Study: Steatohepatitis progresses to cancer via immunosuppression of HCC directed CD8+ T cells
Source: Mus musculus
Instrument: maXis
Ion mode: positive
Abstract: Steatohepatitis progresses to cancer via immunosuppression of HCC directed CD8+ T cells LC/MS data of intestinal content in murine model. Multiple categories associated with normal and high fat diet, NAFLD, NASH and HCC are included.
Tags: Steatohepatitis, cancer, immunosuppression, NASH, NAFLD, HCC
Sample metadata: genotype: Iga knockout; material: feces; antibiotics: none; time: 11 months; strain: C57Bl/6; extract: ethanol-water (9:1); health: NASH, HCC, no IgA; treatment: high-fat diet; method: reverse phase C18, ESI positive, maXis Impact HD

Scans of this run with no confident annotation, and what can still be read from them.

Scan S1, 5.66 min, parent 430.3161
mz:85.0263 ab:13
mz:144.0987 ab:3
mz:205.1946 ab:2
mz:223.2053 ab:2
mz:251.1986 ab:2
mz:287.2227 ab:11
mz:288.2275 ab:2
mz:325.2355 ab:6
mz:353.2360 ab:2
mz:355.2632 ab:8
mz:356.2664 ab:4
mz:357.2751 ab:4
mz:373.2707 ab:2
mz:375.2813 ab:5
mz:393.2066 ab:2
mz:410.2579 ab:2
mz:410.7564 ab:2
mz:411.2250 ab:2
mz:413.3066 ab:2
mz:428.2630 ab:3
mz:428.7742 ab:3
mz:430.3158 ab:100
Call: Composition C23H44NO6+; not identified further. This scan alone may not settle the call.

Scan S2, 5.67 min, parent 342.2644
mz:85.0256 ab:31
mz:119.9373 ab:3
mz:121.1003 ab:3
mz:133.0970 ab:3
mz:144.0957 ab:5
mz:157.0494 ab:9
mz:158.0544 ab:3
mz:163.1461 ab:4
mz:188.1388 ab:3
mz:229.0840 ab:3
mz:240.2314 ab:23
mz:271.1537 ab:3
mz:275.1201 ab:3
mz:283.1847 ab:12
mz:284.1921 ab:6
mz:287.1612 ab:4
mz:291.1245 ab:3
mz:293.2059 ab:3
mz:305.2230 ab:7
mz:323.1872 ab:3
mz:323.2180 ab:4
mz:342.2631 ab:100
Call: Ion formula probably C19H36NO4+.

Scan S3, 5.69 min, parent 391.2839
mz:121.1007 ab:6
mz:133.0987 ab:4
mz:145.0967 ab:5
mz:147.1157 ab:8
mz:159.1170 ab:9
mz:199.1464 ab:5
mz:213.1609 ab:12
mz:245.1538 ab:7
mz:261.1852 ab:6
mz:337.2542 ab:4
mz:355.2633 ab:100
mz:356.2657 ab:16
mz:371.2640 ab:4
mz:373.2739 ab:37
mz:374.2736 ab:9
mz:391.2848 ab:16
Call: Composition C24H39O4+; not identified further. This scan alone may not settle the call.

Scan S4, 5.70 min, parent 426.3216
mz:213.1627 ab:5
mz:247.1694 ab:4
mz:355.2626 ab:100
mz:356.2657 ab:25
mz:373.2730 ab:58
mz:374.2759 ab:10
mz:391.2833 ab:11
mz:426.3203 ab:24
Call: Composition C24H44NO5+; not identified further. This scan alone may not settle the call.

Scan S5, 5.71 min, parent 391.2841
mz:119.0829 ab:5
mz:133.1000 ab:8 (C10H13+)
mz:145.1008 ab:6 (C11H13+)
mz:159.1166 ab:6 (C12H15+)
mz:161.1310 ab:6 (C12H17+)
mz:171.1164 ab:4 (C13H15+)
mz:207.1360 ab:7 (C13H19O2+)
mz:213.1612 ab:16
mz:259.1669 ab:4 (C17H23O2+)
mz:313.2169 ab:5
mz:337.2529 ab:14
mz:355.2617 ab:100 (C24H35O2+ loss of 2 H2O)
mz:356.2687 ab:20 (C24H36O2+•)
mz:373.2729 ab:41 (C24H37O3+ loss of H2O)
mz:374.2737 ab:8
mz:391.2817 ab:15 (C24H39O4+ (precursor))
Call: Likely cholic acid, CC(CCC(=O)O)C1CCC2C3C(O)CC4CC(O)CCC4(C)C3CC(O)C12C or a close isomer (C24H40O5, [M+H-H2O]+). Likely class: Steroids and steroid derivatives.
Candidates, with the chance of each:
- 36% cholic acid, CC(CCC(=O)O)C1CCC2C3C(O)CC4CC(O)CCC4(C)C3CC(O)C12C as [M+H-H2O]+
- 4% CC(CCC(=O)O)C1CCC2C3CCC4CC(O)CCC4(C)C34OC4CC12C as [M+H]+
- 4% 3beta-Hydroxy-11-oxo-5beta-cholan-24-oic Acid, CC(CCC(=O)O)C1CCC2C3CCC4CC(O)CCC4(C)C3C(=O)CC12C as [M+H]+
- 4% CC(CCC(=O)O)C1CCC2C3C(O)CC4CC(O)CCC4(C)C3C(O)CC12C as [M+H-H2O]+
- 4% 3alpha,12alpha,15alpha-Trihydroxy-5beta-cholan-24-oic Acid, CC(CCC(=O)O)C1CC(O)C2C3CCC4CC(O)CCC4(C)C3CC(O)C12C as [M+H-H2O]+
- 48% other

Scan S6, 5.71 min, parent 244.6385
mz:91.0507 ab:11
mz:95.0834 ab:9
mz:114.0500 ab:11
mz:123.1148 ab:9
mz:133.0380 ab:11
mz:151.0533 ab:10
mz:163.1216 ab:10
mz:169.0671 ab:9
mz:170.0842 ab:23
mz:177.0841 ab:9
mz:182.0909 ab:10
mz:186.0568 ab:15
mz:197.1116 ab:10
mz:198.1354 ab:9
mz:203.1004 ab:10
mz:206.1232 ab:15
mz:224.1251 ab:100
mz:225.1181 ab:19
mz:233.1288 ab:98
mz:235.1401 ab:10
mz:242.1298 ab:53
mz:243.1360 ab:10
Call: Unknown.

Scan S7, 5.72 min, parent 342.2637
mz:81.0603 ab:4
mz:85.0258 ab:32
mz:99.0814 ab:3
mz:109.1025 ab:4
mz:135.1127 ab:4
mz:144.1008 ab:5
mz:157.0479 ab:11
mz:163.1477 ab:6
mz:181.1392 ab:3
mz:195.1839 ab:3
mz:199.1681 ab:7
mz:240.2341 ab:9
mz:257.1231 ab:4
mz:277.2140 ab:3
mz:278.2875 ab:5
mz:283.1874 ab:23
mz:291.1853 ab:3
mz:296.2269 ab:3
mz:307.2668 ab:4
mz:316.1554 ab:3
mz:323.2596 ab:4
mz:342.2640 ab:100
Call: Neutral losses: C3H9N to 283.1874. By mass alone: 163.1477 C12H19+, 144.1008 C7H14NO2+.

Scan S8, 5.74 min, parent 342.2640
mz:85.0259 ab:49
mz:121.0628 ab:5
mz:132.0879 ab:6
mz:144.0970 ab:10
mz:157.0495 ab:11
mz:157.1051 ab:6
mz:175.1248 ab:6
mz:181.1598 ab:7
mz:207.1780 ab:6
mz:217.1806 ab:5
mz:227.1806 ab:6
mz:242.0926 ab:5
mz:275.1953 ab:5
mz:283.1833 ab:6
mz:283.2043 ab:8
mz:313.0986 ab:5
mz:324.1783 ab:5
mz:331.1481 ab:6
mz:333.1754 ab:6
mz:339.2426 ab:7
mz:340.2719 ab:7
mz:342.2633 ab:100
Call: Composition C19H36NO4+; not identified further. This scan alone may not settle the call.

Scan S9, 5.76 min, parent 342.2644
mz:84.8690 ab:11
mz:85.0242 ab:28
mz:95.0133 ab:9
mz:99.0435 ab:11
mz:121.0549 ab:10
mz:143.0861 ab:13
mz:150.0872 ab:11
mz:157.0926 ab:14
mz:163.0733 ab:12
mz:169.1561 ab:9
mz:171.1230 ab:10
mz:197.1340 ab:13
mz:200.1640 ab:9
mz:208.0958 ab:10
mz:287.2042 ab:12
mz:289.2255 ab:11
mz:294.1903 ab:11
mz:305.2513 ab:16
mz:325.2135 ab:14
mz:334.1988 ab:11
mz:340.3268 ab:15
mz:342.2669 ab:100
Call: By mass alone: 99.0435 C5H7O2+.

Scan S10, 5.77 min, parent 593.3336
mz:164.0704 ab:5 (C9H10NO2+)
mz:180.1007 ab:100 (C10H14NO2+)
mz:181.1043 ab:18
mz:303.1690 ab:96 (C17H23N2O3+)
mz:304.1744 ab:16
mz:305.1768 ab:4
mz:343.1645 ab:19 (C19H23N2O4+)
mz:344.1709 ab:12 (C19H24N2O4+•)
mz:468.2480 ab:23
mz:469.2508 ab:7
mz:593.3315 ab:46 (C33H45N4O6+ (precursor))
Call: Tentatively Urobilinogen, CCC1=C(C)C(Cc2[nH]c(Cc3[nH]c(CC4NC(=O)C(C)=C4CC)c(C)c3CCC(=O)O)c(CCC(=O)O)c2C)NC1=O (C33H44N4O6, [M+H]+). Likely class: Tetrapyrroles and derivatives.
Candidates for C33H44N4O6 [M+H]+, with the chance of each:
- 68% Urobilinogen, CCC1=C(C)C(Cc2[nH]c(Cc3[nH]c(CC4NC(=O)C(C)=C4CC)c(C)c3CCC(=O)O)c(CCC(=O)O)c2C)NC1=O
- 6% CCC1=C(C)C(Cc2[nH]c(Cc3[nH]c(CC4NC(=O)C(CC)=C4C)c(C)c3CCC(=O)O)c(CCC(=O)O)c2C)NC1=O
- 26% other

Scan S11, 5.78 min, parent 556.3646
mz:120.0803 ab:55 (C8H10N+)
mz:131.0678 ab:12
mz:133.1015 ab:13
mz:166.0860 ab:100 (C9H12NO2+)
mz:167.0876 ab:19
mz:175.1456 ab:12
mz:184.0734 ab:9
mz:199.1473 ab:10 (C15H19+)
mz:247.1560 ab:11 (C15H21NO2+•)
mz:279.1343 ab:9
mz:337.2506 ab:10 (C24H33O+)
mz:355.2651 ab:13
mz:455.3113 ab:46 (C29H43O4+)
mz:456.3211 ab:22 (C32H42NO+)
mz:520.3463 ab:53
mz:521.3483 ab:22
mz:522.3589 ab:11
mz:538.3492 ab:43 (C33H48NO5+ loss of H2O)
mz:539.3531 ab:11
mz:553.3364 ab:10
mz:554.3562 ab:9
mz:556.3716 ab:21
Call: Ion formula probably C33H50NO6+. Likely class: Steroids and steroid derivatives.

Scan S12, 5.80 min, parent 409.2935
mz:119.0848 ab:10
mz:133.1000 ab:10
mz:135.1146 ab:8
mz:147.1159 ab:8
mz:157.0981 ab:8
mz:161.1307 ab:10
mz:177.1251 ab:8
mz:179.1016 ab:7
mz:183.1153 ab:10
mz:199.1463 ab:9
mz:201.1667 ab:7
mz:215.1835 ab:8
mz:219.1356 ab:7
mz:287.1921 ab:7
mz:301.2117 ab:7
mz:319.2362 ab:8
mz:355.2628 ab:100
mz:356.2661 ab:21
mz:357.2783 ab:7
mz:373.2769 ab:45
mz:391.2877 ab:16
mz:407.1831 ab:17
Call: Likely formula C24H40O5 ([M+H]+, ion C24H41O5+).

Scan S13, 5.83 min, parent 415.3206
mz:85.0253 ab:20
mz:107.0825 ab:7
mz:119.0827 ab:6
mz:121.0985 ab:8
mz:131.0826 ab:6
mz:133.0983 ab:10
mz:145.0995 ab:14 (C11H13+)
mz:147.1163 ab:13 (C11H15+)
mz:157.0988 ab:6
mz:199.1506 ab:6
mz:201.1615 ab:9 (C15H21+)
mz:213.1610 ab:11
mz:215.1787 ab:8 (C16H23+)
mz:241.1986 ab:7
mz:249.1856 ab:6
mz:357.2828 ab:19
mz:379.3028 ab:8
mz:397.3092 ab:100 (C27H41O2+ loss of H2O)
mz:398.3138 ab:23
mz:399.3196 ab:8
mz:413.2979 ab:12
mz:415.3194 ab:73 (C27H43O3+ (precursor))
Call: Composition C27H43O3+; not identified further. This scan alone may not settle the call.

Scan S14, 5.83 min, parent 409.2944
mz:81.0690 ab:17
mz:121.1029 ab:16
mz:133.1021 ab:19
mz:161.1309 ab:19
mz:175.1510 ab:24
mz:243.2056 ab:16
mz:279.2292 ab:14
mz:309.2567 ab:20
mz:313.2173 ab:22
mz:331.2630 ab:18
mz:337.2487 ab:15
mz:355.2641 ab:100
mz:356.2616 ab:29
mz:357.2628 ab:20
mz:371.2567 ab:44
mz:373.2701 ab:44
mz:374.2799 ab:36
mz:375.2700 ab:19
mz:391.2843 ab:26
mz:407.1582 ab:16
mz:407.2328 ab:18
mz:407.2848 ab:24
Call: Composition C24H41O5+; not identified further.

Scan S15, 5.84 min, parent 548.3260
mz:149.1313 ab:7 (C11H17+)
mz:157.0987 ab:11
mz:173.1273 ab:6
mz:199.1488 ab:6
mz:253.1954 ab:7
mz:315.1569 ab:5
mz:397.3120 ab:100 (C24H45O2S+)
mz:398.3143 ab:17
mz:399.3199 ab:8
mz:415.3212 ab:59 (C24H47O3S+)
mz:416.3232 ab:14
mz:433.3351 ab:6
mz:450.3032 ab:6 (C22H44NO8+ loss of C5H6S)
mz:450.3566 ab:35 (C27H48NO4+ loss of H2O4S)
mz:451.3681 ab:12
mz:455.3092 ab:24
mz:506.2782 ab:5
mz:538.4384 ab:5
mz:545.3435 ab:16
mz:546.3427 ab:11
mz:546.4600 ab:6
mz:548.3271 ab:10 (C27H50NO8S+ (precursor))
Call: Ion formula probably C27H50NO8S+.

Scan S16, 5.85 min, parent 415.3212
mz:85.0236 ab:6
mz:121.0978 ab:7
mz:147.1195 ab:5
mz:172.1227 ab:6
mz:173.1330 ab:6
mz:185.1304 ab:4 (C14H17+)
mz:187.1454 ab:4
mz:213.1643 ab:17
mz:227.1794 ab:7
mz:255.2065 ab:8
mz:357.2800 ab:16
mz:358.2866 ab:7
mz:397.3086 ab:100 (C27H41O2+ loss of H2O)
mz:398.3113 ab:19
mz:413.2651 ab:14
mz:415.3191 ab:49 (C27H43O3+ (precursor))
Call: Composition C27H43O3+; not identified further. This scan alone may not settle the call.

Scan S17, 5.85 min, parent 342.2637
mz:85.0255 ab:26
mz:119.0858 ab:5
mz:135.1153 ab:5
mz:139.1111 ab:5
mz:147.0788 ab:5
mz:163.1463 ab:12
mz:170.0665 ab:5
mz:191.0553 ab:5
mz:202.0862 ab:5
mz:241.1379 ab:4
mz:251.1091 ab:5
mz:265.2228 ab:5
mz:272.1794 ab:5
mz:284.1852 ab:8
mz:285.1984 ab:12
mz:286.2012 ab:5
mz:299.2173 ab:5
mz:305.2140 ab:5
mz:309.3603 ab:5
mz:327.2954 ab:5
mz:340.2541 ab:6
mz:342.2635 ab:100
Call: Composition C19H36NO4+; not identified further. This scan alone may not settle the call.

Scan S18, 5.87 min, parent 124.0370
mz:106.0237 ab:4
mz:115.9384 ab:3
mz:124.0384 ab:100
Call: Ion formula probably C6H6NO2+.

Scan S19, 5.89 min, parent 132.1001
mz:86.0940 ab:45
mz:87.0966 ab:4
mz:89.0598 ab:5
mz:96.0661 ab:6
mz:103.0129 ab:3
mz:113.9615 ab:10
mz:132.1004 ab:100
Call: Neutral losses: CH2O2 to 86.0940. By mass alone: 89.0598 C4H9O2+.

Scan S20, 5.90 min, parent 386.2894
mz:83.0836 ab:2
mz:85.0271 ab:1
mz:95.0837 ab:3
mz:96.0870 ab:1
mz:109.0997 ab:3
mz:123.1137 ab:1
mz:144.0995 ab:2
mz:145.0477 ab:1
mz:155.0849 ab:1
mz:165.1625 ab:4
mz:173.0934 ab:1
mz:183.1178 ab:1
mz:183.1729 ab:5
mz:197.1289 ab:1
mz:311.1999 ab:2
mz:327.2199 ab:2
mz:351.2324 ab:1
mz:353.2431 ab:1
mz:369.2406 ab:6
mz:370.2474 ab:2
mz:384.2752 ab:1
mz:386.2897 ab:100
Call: Ion formula probably C21H40NO5+. This scan alone may not settle the call.

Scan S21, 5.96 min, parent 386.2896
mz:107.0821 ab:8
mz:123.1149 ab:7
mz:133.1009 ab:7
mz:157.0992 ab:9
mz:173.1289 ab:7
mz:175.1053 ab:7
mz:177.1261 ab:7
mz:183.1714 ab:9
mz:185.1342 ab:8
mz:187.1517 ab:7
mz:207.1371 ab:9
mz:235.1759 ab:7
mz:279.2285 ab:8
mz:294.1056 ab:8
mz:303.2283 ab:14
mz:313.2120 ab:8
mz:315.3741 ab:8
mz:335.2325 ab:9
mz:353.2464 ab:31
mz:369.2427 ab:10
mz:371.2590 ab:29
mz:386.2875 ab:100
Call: Ion formula probably C21H40NO5+.

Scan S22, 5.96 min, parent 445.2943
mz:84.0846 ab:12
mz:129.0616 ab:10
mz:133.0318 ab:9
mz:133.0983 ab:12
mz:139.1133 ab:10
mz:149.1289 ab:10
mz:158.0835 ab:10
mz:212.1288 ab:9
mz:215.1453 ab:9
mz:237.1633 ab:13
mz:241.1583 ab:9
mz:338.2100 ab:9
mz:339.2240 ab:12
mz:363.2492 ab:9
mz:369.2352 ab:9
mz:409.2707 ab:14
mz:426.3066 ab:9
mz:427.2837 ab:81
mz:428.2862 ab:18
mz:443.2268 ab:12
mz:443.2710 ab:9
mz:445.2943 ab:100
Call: Ion formula probably C27H41O5+.
